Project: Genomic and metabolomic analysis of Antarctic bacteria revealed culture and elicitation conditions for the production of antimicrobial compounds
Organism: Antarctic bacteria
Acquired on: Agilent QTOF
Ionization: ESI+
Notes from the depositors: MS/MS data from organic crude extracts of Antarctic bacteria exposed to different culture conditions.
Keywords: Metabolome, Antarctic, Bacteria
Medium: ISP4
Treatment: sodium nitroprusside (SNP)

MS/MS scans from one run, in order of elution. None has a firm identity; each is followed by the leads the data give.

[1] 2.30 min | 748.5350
57.071, int 23 "C4H9+"
69.071, int 7
71.085, int 29 "C5H11+"
85.100, int 19 "C6H13+"
87.043, int 10 "C4H7O2+"
89.059, int 100 "C4H9O2+"
131.072, int 7
133.087, int 18 "C6H13O3+"
177.109, int 17
665.435, int 8
Result: Tentatively CCCCCCCCCCOCCOCCOCCOCCOCCOCCOCCOCCOCCOCCOCCOCCOCCO or a related isomer (C36H74O14, [M+NH4]+). Class: Organooxygen compounds. Estimated probability 0.58.
Structure candidates for C36H74O14 [M+NH4]+, most likely first: CCCCCCCCCCOCCOCCOCCOCCOCCOCCOCCOCCOCCOCCOCCOCCOCCO 58%; none of these 42%

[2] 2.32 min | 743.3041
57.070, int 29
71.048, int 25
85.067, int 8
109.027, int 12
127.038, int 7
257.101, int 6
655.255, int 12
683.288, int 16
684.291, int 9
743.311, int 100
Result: Ranked ion formulas (unconfirmed): C35H51O17+ 0.10. Neutral losses: C2H4O2 to 683.288. Fragments with one fitting formula: 57.070 C4H9+.

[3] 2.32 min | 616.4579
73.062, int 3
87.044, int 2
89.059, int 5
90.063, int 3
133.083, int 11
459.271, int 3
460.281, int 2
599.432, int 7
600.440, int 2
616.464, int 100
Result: The ion is C30H66NO11+. A better scan would help confirm this.

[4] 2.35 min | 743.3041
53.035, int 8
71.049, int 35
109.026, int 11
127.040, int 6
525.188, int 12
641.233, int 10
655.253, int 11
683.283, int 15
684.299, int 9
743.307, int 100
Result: Neutral losses: C2H4O2 to 683.283.

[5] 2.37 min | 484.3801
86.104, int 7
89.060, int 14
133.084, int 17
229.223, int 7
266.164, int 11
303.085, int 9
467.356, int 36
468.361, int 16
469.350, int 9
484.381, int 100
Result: Best ion formula, uncertain: C24H54NO8+. A better scan would help confirm this.

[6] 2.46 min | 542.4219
55.057, int 4
57.069, int 37 "C4H9+"
71.087, int 14 "C5H11+"
73.065, int 17 "C4H9O+"
85.102, int 11 "C6H13+"
89.060, int 100 "C4H9O2+"
91.073, int 6
99.114, int 5
133.085, int 17 "C6H13O3+"
145.995, int 3
Result: Tentatively CCCCCCCCCCCOCCOCCOCCOCCOCCOCCOCCOCCO or a related isomer (C27H56O9, [M+NH4]+). Class: Organooxygen compounds. Estimated probability 0.58.
Structure candidates for C27H56O9 [M+NH4]+, most likely first: CCCCCCCCCCCOCCOCCOCCOCCOCCOCCOCCOCCO 58%; none of these 42%

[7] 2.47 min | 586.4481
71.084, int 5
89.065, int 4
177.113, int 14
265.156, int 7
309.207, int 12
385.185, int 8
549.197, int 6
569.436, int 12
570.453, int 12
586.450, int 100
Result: The ion is C29H64NO10+. A better scan would help confirm this.

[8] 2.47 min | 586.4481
57.069, int 77 "C4H9+"
71.086, int 45 "C5H11+"
74.069, int 16
87.041, int 24
89.060, int 100 "C4H9O2+"
90.062, int 43
96.080, int 17
123.038, int 28
133.087, int 74 "C6H13O3+"
426.239, int 36
Result: Ion C29H64NO10+, likely [M+NH4]+ of C29H60O10; structure open. A better scan would help confirm this. Estimated probability 0.79.
Structure candidates for C29H60O10 [M+NH4]+, most likely first: CCCCCCCCCCCOCCOCCOCCOCCOCCOCCOCCOCCOCCO 35%; CCCCCCCCCCCCCOCOCOCCOCCOCCOCCOCCOCCOCCO 10%; CCCCCCOCCOCCOCCOCCOCCOCCOCCOCCOCCOCCCCC 3%; none of these 52%

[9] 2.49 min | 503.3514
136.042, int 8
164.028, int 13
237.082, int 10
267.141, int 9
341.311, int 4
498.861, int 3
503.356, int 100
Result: The ion is C25H52NaO8+. This ion alone may not settle the call.

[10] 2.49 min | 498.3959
73.061, int 7
89.060, int 35 "C4H9O2+"
90.064, int 12
133.086, int 35 "C6H13O3+"
243.237, int 7
283.176, int 7 "C12H27O7+"
436.332, int 7
481.372, int 68 "C25H53O8+ loss of NH3"
482.381, int 15
498.398, int 100 "C25H56NO8+ (precursor)"
Result: Ion C25H56NO8+, likely [M+NH4]+ of C25H52O8; structure open. Class: Organooxygen compounds. A better scan would help confirm this. Estimated probability 0.89.
Structure candidates for C25H52O8 [M+NH4]+, most likely first: CCCCCCCCCCCOCCOCCOCCOCCOCCOCCOCCO 42%; none of these 58%

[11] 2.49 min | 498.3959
57.069, int 56 "C4H9+"
71.085, int 44 "C5H11+"
73.061, int 16
85.102, int 63 "C6H13+"
87.045, int 9 "C4H7O2+"
89.059, int 100 "C4H9O2+"
99.117, int 18 "C7H15+"
133.084, int 9
166.071, int 15 "C5H12NO5+"
464.192, int 13
Result: Tentatively CCCCCCCCCCCOCCOCCOCCOCCOCCOCCOCCO or a related isomer (C25H52O8, [M+NH4]+). Class: Organooxygen compounds. Estimated probability 0.51.
Structure candidates for C25H52O8 [M+NH4]+, most likely first: CCCCCCCCCCOCC(C)OCCOCCOCCOCCOCCOCCO 30%; CCCCCCCCCCCOCCOCCOCCOCCOCCOCCOCCO 12%; none of these 58%

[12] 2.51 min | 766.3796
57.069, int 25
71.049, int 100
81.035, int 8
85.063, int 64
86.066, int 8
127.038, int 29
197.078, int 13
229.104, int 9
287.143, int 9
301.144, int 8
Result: Fragments with one fitting formula: 81.035 C5H5O+, 57.069 C4H9+.

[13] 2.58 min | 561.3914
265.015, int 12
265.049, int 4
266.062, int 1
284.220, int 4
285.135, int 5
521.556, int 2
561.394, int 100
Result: Best ion formula, uncertain: C28H58NaO9+. This ion alone may not settle the call.

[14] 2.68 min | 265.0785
136.034, int 11
136.050, int 4
164.033, int 16 "C8H6NO3+"
165.033, int 7
191.078, int 21
221.054, int 5 "C10H9N2O4+ loss of C2H4O"
237.086, int 50 "C11H13N2O4+ loss of CO"
238.090, int 15
247.069, int 4 "C12H11N2O4+ loss of H2O"
265.080, int 100 "C12H13N2O5+ (precursor)"
Result: The ion is C12H13N2O5+. A better scan would help confirm this. Estimated probability 0.97.
Structure candidates, most likely first: CC1OC(=O)C1NC(=O)c1cccc(NC=O)c1O as [M+H]+ (in silico) 7%; Streptomyceamide B, CC1OC(=O)c2cccc(NC=O)c2OC(=O)C1N as [M+H]+ 6%; N-(3-formamido-2-hydroxybenzoyl)-l-threonine, CC(O)C(NC(=O)c1cccc(NC=O)c1O)C(=O)O as [M+H-H2O]+ 6%; CC1OC(c2cccc(NC=O)c2O)=NC1C(=O)O as [M+H]+ (in silico) 5%; none of these 76%

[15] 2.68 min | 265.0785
57.033, int 8 "C3H5O+"
80.049, int 21 "C5H6N+"
90.034, int 19 "C6H4N+"
93.057, int 11
107.035, int 16
108.043, int 70 "C6H6NO+"
118.025, int 8
136.039, int 100 "C7H6NO2+"
137.038, int 27
146.021, int 20
Result: The ion is C12H13N2O5+. A better scan would help confirm this. Estimated probability 0.97.
Structure candidates, most likely first: CC1OC(=O)C1NC(=O)c1cccc(NC=O)c1O as [M+H]+ (in silico) 7%; Streptomyceamide B, CC1OC(=O)c2cccc(NC=O)c2OC(=O)C1N as [M+H]+ 6%; N-(3-formamido-2-hydroxybenzoyl)-l-threonine, CC(O)C(NC(=O)c1cccc(NC=O)c1O)C(=O)O as [M+H-H2O]+ 6%; CC1OC(c2cccc(NC=O)c2O)=NC1C(=O)O as [M+H]+ (in silico) 5%; none of these 76%

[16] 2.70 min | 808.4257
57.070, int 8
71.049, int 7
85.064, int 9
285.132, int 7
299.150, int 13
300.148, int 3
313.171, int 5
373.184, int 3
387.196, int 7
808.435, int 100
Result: Fragments with one fitting formula: 57.070 C4H9+.

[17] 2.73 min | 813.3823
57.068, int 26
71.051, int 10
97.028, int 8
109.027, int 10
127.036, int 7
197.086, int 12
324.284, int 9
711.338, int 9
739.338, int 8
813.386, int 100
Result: Fragments with one fitting formula: 57.068 C4H9+.

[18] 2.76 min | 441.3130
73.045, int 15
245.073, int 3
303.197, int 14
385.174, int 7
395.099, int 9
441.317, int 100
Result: Reads as siloxane background ion. A better scan would help confirm this. Estimated probability 0.93.

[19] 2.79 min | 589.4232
57.032, int 4 "C3H5O+"
298.125, int 1
313.158, int 2
335.897, int 1
589.428, int 100 "C30H62NaO9+ (precursor)"
Result: Best ion formula, uncertain: C30H62NaO9+. This ion alone may not settle the call. Estimated probability 0.60.

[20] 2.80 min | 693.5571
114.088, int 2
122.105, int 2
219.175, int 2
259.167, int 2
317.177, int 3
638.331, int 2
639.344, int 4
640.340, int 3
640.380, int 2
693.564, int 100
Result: No confident match or formula.

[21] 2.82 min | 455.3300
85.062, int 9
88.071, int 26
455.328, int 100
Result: Best ion formula, uncertain: C24H48NaO6+. A better scan would help confirm this.

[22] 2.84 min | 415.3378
57.034, int 11 "C3H5O+"
57.069, int 22 "C4H9+"
75.044, int 12 "C3H7O2+"
97.101, int 10 "C7H13+"
98.104, int 8
123.115, int 6 "C9H15+"
131.069, int 36 "C6H11O3+"
149.081, int 11 "C6H13O4+"
267.269, int 21 "C18H35O+"
415.339, int 100 "C24H47O5+ (precursor)"
Result: Ion C24H47O5+, likely [M+H]+ of C24H46O5; structure open. Estimated probability 0.78.

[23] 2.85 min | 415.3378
55.056, int 9
57.033, int 100 "C3H5O+"
57.070, int 34 "C4H9+"
59.049, int 10 "C3H7O+"
71.086, int 26 "C5H11+"
75.043, int 9 "C3H7O2+"
85.100, int 17 "C6H13+"
95.085, int 6 "C7H11+"
99.080, int 7 "C6H11O+"
229.993, int 6
Result: Ion C24H47O5+, likely [M+H]+ of C24H46O5; structure open. Class: Glycerolipids. A better scan would help confirm this. Estimated probability 0.91.

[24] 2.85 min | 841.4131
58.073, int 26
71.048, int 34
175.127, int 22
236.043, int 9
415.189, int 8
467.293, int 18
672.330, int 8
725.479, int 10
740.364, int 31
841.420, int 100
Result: Unassigned.

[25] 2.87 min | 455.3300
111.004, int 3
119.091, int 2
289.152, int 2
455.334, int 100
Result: Best ion formula, uncertain: C24H48NaO6+. A better scan would help confirm this.

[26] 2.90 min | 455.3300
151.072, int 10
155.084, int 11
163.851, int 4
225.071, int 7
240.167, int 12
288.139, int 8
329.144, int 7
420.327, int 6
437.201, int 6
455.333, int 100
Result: Best ion formula, uncertain: C24H48NaO6+. A better scan would help confirm this.

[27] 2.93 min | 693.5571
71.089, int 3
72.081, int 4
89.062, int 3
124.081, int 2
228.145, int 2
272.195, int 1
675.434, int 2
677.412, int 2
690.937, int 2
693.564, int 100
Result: Fragments with one fitting formula: 72.081 C4H10N+.

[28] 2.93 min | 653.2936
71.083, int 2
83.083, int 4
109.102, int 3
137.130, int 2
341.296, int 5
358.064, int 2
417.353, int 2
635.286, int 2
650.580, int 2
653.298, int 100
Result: Neutral losses: H2O to 635.286. Fragments with one fitting formula: 109.102 C8H13+.

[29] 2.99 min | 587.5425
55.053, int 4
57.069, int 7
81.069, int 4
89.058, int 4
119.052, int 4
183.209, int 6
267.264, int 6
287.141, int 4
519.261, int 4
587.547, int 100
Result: The ion is C36H72N2NaO2+. This ion alone may not settle the call.

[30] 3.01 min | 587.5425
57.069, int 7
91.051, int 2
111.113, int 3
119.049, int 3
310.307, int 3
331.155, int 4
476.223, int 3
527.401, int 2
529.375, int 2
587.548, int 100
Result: The ion is C36H72N2NaO2+. This ion alone may not settle the call.

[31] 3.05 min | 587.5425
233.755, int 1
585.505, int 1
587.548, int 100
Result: The ion is C36H72N2NaO2+. This ion alone may not settle the call.

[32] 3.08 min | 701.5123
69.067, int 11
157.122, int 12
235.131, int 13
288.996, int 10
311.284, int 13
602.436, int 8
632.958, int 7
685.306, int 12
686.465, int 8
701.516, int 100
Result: Best ion formula, uncertain: C39H74O8P+. This ion alone may not settle the call.

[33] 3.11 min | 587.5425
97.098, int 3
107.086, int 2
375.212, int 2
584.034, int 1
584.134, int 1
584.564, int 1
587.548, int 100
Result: The ion is C36H72N2NaO2+. This ion alone may not settle the call.

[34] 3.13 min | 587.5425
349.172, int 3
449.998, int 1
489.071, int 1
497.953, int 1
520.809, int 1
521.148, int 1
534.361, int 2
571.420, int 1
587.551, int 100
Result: The ion is C36H72N2NaO2+. This ion alone may not settle the call.
